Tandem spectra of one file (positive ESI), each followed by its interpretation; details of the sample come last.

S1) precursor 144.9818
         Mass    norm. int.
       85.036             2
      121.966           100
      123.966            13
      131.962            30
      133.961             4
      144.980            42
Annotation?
Reads as inorganic or metal-containing ion. RT = 7.3 min

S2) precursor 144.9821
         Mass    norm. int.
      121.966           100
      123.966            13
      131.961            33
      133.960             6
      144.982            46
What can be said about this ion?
Reads as inorganic or metal-containing ion. RT = 7.2 min

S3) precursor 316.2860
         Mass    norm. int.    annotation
       88.075            16    C4H10NO+
      106.087            48   C4H12NO2+
      107.092             3
      176.029             2
      183.107             2
      202.971             3
      219.870             2
      223.065             2
      248.957             2
      255.234            18
      271.113             2
      273.048             2
      277.311             3
      281.063             2
      289.021             3
      297.247             2
      298.274             5  C18H36NO2+
      316.286           100   precursor
Best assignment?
[M+H]+ of C18H37NO3; a weak lead is N,N-bis(2-hydroxyethyl)tetradecanamide, CCCCCCCCCCCCCC(=O)N(CCO)CCO or something close to it. This scan alone may not settle the call. RT = 7.3 min.
Possible structures for C18H37NO3 [M+H]+ (probability): N,N-bis(2-hydroxyethyl)tetradecanamide, CCCCCCCCCCCCCC(=O)N(CCO)CCO, p=0.65; something else, p=0.35

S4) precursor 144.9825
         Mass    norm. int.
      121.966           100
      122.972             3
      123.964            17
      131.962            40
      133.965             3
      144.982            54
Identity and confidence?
Reads as inorganic or metal-containing ion. RT = 7.2 min

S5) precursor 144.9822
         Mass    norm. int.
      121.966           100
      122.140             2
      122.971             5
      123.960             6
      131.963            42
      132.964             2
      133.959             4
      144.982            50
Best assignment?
Reads as inorganic or metal-containing ion. RT = 7.3 min

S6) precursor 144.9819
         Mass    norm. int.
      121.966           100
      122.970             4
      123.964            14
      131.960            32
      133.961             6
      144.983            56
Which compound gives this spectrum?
Reads as inorganic or metal-containing ion. RT = 7.3 min

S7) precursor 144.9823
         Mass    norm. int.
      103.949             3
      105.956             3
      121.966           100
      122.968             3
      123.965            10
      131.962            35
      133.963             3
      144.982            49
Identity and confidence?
Reads as inorganic or metal-containing ion. RT = 7.3 min

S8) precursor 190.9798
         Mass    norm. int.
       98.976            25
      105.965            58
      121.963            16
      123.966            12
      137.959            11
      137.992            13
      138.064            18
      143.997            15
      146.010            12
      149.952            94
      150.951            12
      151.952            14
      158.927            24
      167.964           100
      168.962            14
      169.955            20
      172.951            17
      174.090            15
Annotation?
Reads as inorganic or metal-containing ion. This scan alone may not settle the call. RT = 7.2 min

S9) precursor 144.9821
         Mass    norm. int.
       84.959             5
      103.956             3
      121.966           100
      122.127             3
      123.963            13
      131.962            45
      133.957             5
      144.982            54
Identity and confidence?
Reads as inorganic or metal-containing ion. RT = 7.2 min

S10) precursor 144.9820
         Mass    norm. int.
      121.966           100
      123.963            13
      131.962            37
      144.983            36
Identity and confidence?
Reads as inorganic or metal-containing ion. RT = 7.2 min

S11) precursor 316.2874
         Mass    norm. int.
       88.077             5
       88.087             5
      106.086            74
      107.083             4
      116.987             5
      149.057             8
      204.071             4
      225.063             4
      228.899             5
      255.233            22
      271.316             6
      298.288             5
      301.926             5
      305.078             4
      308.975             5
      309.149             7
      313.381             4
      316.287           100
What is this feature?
Unknown. RT = 7.3 min

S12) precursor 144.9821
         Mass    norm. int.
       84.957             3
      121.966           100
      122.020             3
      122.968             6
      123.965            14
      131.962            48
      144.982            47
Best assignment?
Reads as inorganic or metal-containing ion. RT = 7.3 min

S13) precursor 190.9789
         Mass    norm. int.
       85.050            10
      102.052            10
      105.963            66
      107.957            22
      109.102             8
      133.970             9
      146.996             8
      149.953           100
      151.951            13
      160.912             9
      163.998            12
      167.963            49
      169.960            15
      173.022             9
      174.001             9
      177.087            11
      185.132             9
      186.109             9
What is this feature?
Reads as inorganic or metal-containing ion. RT = 7.3 min

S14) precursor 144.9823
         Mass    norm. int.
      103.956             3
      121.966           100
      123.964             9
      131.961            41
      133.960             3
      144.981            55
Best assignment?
Reads as inorganic or metal-containing ion. RT = 7.2 min

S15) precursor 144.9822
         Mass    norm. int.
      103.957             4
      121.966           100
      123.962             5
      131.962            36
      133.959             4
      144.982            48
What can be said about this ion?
Reads as inorganic or metal-containing ion. RT = 7.2 min

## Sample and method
Source: Citrus sinensis
MS platform: maXis 4G
Material: leaf
Strain: Valencia orange
Extract: ethanol
Title: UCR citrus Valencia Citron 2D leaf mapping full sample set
